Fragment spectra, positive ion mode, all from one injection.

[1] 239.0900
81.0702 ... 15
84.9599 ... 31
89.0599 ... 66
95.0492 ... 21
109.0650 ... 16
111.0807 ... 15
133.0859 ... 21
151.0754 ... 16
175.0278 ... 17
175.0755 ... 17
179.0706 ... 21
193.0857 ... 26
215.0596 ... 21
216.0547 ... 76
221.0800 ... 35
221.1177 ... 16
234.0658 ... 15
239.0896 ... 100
Likely formula C10H16O5 ([M+Na]+, ion C10H16NaO5+). This scan alone may not settle the call. Retention 74 s.
Peak formulas, by exact mass: 81.0702 = C6H9+; 89.0599 = C4H9O2+; 95.0492 = C6H7O+; 109.0650 = C7H9O+; 111.0807 = C7H11O+; 133.0859 = C6H13O3+; 151.0754 = C9H11O2+ loss of CH5NaO3; 179.0706 = C10H11O3+ loss of H5NaO2; 221.0800 = C10H14NaO4+ loss of H2O; 239.0896 = C10H16NaO5+ precursor

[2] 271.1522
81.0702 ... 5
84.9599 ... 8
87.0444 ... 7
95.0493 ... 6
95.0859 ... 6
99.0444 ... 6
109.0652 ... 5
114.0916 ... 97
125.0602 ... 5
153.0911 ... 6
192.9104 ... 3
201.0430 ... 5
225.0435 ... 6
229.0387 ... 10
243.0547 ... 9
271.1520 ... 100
Ion formula probably C12H24NaO5+. This scan alone may not settle the call. Retention 75 s.

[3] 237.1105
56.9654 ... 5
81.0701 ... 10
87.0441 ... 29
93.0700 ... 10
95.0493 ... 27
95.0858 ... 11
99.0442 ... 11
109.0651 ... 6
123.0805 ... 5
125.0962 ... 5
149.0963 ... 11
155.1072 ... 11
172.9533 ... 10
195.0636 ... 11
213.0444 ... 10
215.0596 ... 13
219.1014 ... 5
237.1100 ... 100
Ion formula probably C11H18NaO4+. The call may need more than this one scan. Retention 75 s.
Peak formulas, by exact mass: 81.0701 = C6H9+; 87.0441 = C4H7O2+; 93.0700 = C7H9+; 95.0493 = C6H7O+; 95.0858 = C7H11+; 99.0442 = C5H7O2+; 109.0651 = C7H9O+; 149.0963 = C10H13O+ loss of CH5NaO3; 155.1072 = C9H15O2+ loss of C2H3NaO2; 195.0636 = C8H12NaO4+ loss of C3H6; 237.1100 = C11H18NaO4+ precursor

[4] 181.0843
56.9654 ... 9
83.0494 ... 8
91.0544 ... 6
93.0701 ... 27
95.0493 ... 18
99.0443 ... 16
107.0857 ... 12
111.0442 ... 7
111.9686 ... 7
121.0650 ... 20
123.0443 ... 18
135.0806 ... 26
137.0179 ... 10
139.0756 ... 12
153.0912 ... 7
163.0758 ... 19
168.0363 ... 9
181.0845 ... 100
Ion formula probably C8H14NaO3+. The call may need more than this one scan. Retention 76 s.
Peak formulas, by exact mass: 83.0494 = C5H7O+ loss of C3H7NaO2; 91.0544 = C7H7+ loss of CH7NaO3; 93.0701 = C7H9+ loss of CH5NaO3; 95.0493 = C6H7O+ loss of C2H7NaO2; 99.0443 = C5H7O2+ loss of C3H7NaO; 107.0857 = C8H11+ loss of H3NaO3; 111.0442 = C6H7O2+ loss of C2H7NaO; 121.0650 = C8H9O+ loss of H5NaO2; 139.0756 = C8H11O2+ loss of H3NaO; 181.0845 = C8H14NaO3+ precursor

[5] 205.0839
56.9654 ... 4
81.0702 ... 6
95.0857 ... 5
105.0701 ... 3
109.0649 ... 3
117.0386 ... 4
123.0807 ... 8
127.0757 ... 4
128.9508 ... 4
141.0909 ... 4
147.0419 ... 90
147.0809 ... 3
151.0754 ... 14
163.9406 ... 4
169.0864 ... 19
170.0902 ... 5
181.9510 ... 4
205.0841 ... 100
Ion formula probably C10H14NaO3+. Retention 77 s.
Peak formulas, by exact mass: 81.0702 = C6H9+; 95.0857 = C7H11+; 127.0757 = C7H11O2+ loss of C3H3NaO; 141.0909 = C8H13O2+ loss of C2HNaO; 147.0419 = C7H8NaO2+ loss of C3H6O; 151.0754 = C9H11O2+ loss of CH3NaO; 169.0864 = C9H13O3+ loss of CHNa; 205.0841 = C10H14NaO3+ precursor

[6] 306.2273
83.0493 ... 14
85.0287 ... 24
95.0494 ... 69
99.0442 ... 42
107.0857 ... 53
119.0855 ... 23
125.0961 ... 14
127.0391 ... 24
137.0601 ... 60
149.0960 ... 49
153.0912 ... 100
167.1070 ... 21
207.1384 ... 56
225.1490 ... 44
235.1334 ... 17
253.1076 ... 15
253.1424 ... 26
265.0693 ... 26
Ion formula probably C15H32NO5+. This scan alone may not settle the call. Retention 78 s.
Peak formulas, by exact mass: 83.0493 = C5H7O+; 85.0287 = C4H5O2+; 95.0494 = C6H7O+; 99.0442 = C5H7O2+; 107.0857 = C8H11+; 119.0855 = C9H11+; 127.0391 = C6H7O3+; 137.0601 = C8H9O2+; 149.0960 = C10H13O+; 153.0912 = C9H13O2+; 167.1070 = C10H15O2+; 207.1384 = C13H19O2+ loss of C2H13NO3; 225.1490 = C13H21O3+ loss of C2H11NO2

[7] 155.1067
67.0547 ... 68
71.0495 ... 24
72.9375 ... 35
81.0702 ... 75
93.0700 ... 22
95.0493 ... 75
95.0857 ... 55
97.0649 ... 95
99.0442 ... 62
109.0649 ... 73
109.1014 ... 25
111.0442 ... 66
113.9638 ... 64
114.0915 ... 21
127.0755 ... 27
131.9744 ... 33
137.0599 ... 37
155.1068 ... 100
Likely formula C9H14O2 ([M+H]+, ion C9H15O2+). Retention 78 s.
Peak formulas, by exact mass: 67.0547 = C5H7+ loss of C4H8O2; 71.0495 = C4H7O+ loss of C5H8O; 81.0702 = C6H9+ loss of C3H6O2; 93.0700 = C7H9+ loss of C2H6O2; 95.0493 = C6H7O+ loss of C3H8O; 95.0857 = C7H11+ loss of C2H4O2; 97.0649 = C6H9O+ loss of C3H6O; 99.0442 = C5H7O2+ loss of C4H8; 109.0649 = C7H9O+ loss of C2H6O; 109.1014 = C8H13+ loss of CH2O2; 111.0442 = C6H7O2+ loss of C3H8; 127.0755 = C7H11O2+ loss of C2H4; 155.1068 = C9H15O2+ precursor

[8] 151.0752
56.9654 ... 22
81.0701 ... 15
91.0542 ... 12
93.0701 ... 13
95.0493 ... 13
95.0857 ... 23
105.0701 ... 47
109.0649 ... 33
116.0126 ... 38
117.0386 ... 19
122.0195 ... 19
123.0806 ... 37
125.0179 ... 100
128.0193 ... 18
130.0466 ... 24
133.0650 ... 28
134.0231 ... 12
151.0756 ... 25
Composition C9H11O2+; not identified further. Some main peaks are unassigned, so the spectrum may be mixed. Retention 79 s.

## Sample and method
Sample origin: Homo sapiens
MS platform: Q Exactive
Method: C18 positive ESI, Q Exactive
Material: arm skin
Clinical group: healthy
Extract: ethanol-water (9:1)
Project: Amerindians UrbanizationGradient
Tags: feces, urine, skin, urban
MassIVE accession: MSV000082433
